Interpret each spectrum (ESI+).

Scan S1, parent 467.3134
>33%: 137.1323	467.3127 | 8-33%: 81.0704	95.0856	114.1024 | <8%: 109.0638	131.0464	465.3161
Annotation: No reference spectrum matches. No formula scored well. Low-mass fragments fit 95.0856 C7H11+, 81.0704 C6H9+. tR 15.4 min.

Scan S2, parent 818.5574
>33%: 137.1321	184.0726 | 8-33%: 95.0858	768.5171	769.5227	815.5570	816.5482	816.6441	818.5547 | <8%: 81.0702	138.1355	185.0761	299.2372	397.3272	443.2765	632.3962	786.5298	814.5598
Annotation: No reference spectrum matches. No formula scored well. Low-mass fragments fit 95.0858 C7H11+. tR 15.5 min.

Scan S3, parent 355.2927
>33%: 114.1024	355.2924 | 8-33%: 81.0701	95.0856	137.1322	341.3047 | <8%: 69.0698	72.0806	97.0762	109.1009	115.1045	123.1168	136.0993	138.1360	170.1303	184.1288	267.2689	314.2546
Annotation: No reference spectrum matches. No formula scored well. Low-mass fragments fit 109.1009 C8H13+, 97.0762 C5H9N2+, 95.0856 C7H11+, 81.0701 C6H9+, 72.0806 C4H10N+. tR 15.5 min.

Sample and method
Organism: Dictyonella (sponge)
Preparation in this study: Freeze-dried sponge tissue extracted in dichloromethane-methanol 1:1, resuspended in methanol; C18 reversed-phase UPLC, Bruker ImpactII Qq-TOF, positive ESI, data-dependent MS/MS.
Setting: Solomon Islands
Material: frozen sponge tissue
Method: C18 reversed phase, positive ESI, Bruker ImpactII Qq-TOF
Extract: dichloromethane-methanol (1:1)
Project: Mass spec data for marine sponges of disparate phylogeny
Keywords: Marine sponge, Natural products
